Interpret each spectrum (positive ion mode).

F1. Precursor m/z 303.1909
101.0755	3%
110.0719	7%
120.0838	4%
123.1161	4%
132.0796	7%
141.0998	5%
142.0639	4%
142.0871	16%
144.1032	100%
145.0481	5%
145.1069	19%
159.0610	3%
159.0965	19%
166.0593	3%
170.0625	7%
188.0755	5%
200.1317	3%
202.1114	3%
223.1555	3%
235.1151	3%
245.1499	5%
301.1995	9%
Ion C14H27N2O5+, likely [M+H]+ of C14H26N2O5; structure open. A better scan would help confirm this. Estimated probability 0.74. tR 2.7 min.
Fragment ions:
- 245.1499 = C11H21N2O4+
- 144.1032 = C7H14NO2+
- 142.0871 = C7H12NO2+

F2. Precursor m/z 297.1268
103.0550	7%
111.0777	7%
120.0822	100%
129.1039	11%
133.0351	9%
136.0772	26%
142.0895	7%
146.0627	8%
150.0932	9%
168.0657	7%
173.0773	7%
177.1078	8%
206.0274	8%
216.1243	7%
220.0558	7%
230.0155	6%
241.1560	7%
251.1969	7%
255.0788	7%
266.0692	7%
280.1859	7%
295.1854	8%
By mass alone: 136.0772 C8H10NO+, 120.0822 C8H10N+, 103.0550 C8H7+. Often a marker: 136.0772 (tyrosine immonium), 120.0822 (phenylalanine immonium); isomers are possible. tR 2.4 min.

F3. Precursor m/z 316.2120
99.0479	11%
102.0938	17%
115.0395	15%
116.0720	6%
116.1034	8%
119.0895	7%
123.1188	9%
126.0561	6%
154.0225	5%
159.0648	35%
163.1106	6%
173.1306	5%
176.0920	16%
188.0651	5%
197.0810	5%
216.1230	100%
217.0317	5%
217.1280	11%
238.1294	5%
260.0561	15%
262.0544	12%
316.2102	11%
Tentative composition C16H30NO5+. A better scan would help confirm this. Estimated probability 0.81. tR 1.5 min.
Fragment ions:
- 316.2102 = C16H30NO5+ precursor
- 216.1230 = C10H18NO4+
- 176.0920 = C7H14NO4+
- 159.0648 = C7H11O4+
- 126.0561 = C6H8NO2+
- 116.0720 = C5H10NO2+
- 115.0395 = C5H7O3+
Candidates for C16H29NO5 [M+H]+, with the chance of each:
- COC(=O)CCC(=O)OCCN1C(C)(C)CC(O)CC1(C)C 0.13
- C=C(CC(=O)OC)OOCCN1C(C)(C)CC(O)CC1(C)C 0.07
- COC(=O)CCC(=O)OCCN1C(C)(C)CCC(O)C1(C)C 0.03
- not listed 0.77

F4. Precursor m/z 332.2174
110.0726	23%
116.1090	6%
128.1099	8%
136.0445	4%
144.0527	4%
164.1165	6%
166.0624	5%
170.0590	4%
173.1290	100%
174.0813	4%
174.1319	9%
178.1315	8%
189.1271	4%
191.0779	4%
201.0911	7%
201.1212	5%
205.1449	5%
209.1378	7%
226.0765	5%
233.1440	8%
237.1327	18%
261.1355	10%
Tentative composition C15H30N3O5+. Estimated probability 0.60. tR 2.9 min.
Fragment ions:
- 205.1449 = C10H21O4+
- 189.1271 = C13H17O+
- 173.1290 = C8H17N2O2+
- 166.0624 = C7H8N3O2+
- 110.0726 = C5H8N3+
Candidates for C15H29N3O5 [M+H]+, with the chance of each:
- Ser-Leu-Leu, CC(C)CC(NC(=O)C(CC(C)C)NC(=O)C(N)CO)C(=O)O 0.14
- Thr-Val-Leu, CC(C)CC(NC(=O)C(NC(=O)C(N)C(C)O)C(C)C)C(=O)O 0.10
- Ser-Ile-Ile, CCC(C)C(NC(=O)C(NC(=O)C(N)CO)C(C)CC)C(=O)O 0.08
- Ser-Ile-Leu, CCC(C)C(NC(=O)C(N)CO)C(=O)NC(CC(C)C)C(=O)O 0.04
- Thr-Val-Ile, CCC(C)C(NC(=O)C(NC(=O)C(N)C(C)O)C(C)C)C(=O)O 0.04
- not listed 0.60

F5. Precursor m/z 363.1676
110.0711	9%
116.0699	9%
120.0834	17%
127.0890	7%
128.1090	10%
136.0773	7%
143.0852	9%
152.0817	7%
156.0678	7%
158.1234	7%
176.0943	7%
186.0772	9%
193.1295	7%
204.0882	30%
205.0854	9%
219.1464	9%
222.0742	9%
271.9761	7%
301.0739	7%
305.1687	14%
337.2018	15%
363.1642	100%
By mass alone: 152.0817 C7H10N3O+, 136.0773 C8H10NO+, 116.0699 C5H10NO2+, 110.0711 C5H8N3+. Often a marker: 136.0773 (tyrosine immonium), 110.0711 (histidine immonium); isomers are possible. tR 2.5 min.

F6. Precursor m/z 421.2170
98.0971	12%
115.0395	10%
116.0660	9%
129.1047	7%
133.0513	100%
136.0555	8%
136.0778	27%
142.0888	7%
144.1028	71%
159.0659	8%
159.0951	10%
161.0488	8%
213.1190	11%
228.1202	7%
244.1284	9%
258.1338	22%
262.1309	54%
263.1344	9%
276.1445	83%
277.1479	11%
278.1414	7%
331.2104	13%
By mass alone: 144.1028 C7H14NO2+, 115.0395 C5H7O3+, 98.0971 C6H12N+. tR 2.6 min.

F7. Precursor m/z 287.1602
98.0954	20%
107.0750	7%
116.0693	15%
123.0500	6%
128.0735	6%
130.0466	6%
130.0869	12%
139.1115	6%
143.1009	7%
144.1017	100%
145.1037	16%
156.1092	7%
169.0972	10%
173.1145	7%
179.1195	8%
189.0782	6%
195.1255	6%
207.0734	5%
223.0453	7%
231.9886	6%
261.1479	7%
Ion C13H23N2O5+, likely [M+H]+ of C13H22N2O5; structure open. Likely class: Carboxylic acids and derivatives. Estimated probability 0.87. tR 1.2 min.
Fragment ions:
- 179.1195 = C10H15N2O+
- 169.0972 = C8H13N2O2+
- 144.1017 = C7H14NO2+
- 139.1115 = C9H15O+
- 130.0869 = C6H12NO2+

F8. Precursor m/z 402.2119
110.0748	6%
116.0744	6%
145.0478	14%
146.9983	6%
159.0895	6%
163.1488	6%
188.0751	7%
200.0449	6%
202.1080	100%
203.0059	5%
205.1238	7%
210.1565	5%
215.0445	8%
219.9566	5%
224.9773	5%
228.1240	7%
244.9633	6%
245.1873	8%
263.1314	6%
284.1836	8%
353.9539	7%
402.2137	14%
Ion C20H28N5O4+, likely [M+H]+ of C20H27N5O4; structure open. A better scan would help confirm this. Estimated probability 0.73. tR 2.3 min.
Fragment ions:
- 402.2137 = C20H28N5O4+ precursor
- 210.1565 = C6H20N5O3+
- 205.1238 = C13H17O2+
- 202.1080 = C9H16NO4+
- 200.0449 = C10H6N3O2+
- 163.1488 = C12H19+

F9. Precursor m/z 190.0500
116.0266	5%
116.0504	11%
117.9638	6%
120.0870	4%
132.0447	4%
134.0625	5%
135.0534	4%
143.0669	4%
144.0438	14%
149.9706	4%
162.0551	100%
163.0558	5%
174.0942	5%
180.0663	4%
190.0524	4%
[M+H]+ of C10H7NO3; best candidate, uncertain: Kynurenic acid, O=C(O)c1cc(=O)c2ccccc2[nH]1. A better scan would help confirm this. Estimated probability 0.60. tR 1.2 min.
Fragment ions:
- 190.0524 = C10H8NO3+ precursor
- 162.0551 = C9H8NO2+
- 116.0504 = C8H6N+
Candidates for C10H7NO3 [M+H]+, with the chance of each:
- Kynurenic acid, O=C(O)c1cc(=O)c2ccccc2[nH]1 0.60
- 8-hydroxy-2-quinolinecarboxylic acid, O=C(O)c1ccc2cccc(O)c2n1 0.04
- not listed 0.36

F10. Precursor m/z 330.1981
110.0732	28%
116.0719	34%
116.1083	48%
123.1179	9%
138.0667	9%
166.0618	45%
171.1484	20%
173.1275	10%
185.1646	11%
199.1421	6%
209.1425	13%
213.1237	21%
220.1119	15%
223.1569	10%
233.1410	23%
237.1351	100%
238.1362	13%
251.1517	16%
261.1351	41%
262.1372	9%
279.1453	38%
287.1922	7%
By mass alone: 123.1179 C9H15+, 116.1083 C6H14NO+, 116.0719 C5H10NO2+. tR 2.7 min.

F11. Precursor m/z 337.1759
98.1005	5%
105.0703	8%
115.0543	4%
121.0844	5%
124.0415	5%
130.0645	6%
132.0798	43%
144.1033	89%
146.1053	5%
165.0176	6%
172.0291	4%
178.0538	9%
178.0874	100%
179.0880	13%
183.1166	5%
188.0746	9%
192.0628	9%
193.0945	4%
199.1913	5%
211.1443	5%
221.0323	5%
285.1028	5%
Ion C17H25N2O5+, likely [M+H]+ of C17H24N2O5; structure open. Estimated probability 0.89. tR 2.8 min.
Fragment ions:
- 211.1443 = C11H19N2O2+
- 183.1166 = C14H15+
- 178.0874 = C10H12NO2+
- 144.1033 = C7H14NO2+
- 130.0645 = C9H8N+
- 115.0543 = C9H7+
- 105.0703 = C8H9+
Candidates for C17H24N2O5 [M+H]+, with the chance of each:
- CC(C)CC(NC(=O)C(Cc1ccccc1)NCC(=O)O)C(=O)O 0.33
- not listed 0.67

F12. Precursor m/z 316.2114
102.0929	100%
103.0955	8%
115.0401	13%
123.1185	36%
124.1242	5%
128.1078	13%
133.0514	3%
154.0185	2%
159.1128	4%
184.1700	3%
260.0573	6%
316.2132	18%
The ion is C16H30NO5+. A better scan would help confirm this. Some main peaks are unassigned, so the spectrum may be mixed. tR 2.3 min.

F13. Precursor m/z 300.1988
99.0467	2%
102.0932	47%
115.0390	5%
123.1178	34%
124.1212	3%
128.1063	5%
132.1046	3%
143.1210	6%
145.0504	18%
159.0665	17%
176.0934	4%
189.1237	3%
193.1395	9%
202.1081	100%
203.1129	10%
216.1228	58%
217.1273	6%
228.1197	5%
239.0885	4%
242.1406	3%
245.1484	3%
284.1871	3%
Reads as magnesium adduct ion (MgC12H31NO4Na+). Estimated probability 0.56. tR 2.9 min.

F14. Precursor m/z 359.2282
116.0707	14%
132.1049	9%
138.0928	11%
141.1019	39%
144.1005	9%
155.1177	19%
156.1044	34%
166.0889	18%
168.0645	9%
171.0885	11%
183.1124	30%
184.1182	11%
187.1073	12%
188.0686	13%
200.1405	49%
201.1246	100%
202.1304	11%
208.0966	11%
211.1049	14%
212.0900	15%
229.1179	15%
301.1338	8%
Ion C16H31N4O5+, likely [M+H]+ of C16H30N4O5; structure open. Estimated probability 0.85. tR 2.9 min.
Fragment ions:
- 229.1179 = C10H17N2O4+
- 212.0900 = C8H12N4O3+•
- 211.1049 = C5H15N4O5+
- 201.1246 = C9H17N2O3+
- 200.1405 = C9H18N3O2+
- 187.1073 = C8H15N2O3+
- 183.1124 = C9H15N2O2+
- 171.0885 = C6H11N4O2+
- 155.1177 = C8H15N2O+
- 141.1019 = C7H13N2O+
- 138.0928 = C8H12NO+
- 116.0707 = C5H10NO2+

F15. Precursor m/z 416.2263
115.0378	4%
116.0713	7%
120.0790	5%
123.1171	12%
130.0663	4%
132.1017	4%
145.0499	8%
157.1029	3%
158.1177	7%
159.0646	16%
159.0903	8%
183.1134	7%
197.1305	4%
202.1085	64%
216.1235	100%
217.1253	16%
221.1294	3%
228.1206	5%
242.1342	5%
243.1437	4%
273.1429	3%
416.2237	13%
Ion C20H34NO8+, likely [M+H]+ of C20H33NO8; structure open. A better scan would help confirm this. Estimated probability 0.92. tR 2.8 min.
Fragment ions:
- 216.1235 = C10H18NO4+
- 202.1085 = C9H16NO4+
- 158.1177 = C8H16NO2+
- 145.0499 = C6H9O4+
- 123.1171 = C9H15+
- 116.0713 = C5H10NO2+
Candidates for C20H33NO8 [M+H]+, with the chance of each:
- COC(=O)CCC(=O)OCCN1C(C)(C)CC(OC(=O)CCC(=O)O)CC1(C)C (in silico) 0.16
- not listed 0.84

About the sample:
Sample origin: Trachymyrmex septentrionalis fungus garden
Instrument: maXis
Study design: Fungus garden of the leafcutter-like ant Trachymyrmex septentrionalis was deconstructed into fungus garden samples, corn flour substrate, ant trash and ants. Extracts were profiled by LC-MS/MS to map the chemistry of each component.
Extract: dichloromethane:methanol 2:1
Method: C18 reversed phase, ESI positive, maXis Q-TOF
Material: fungus garden
Dataset: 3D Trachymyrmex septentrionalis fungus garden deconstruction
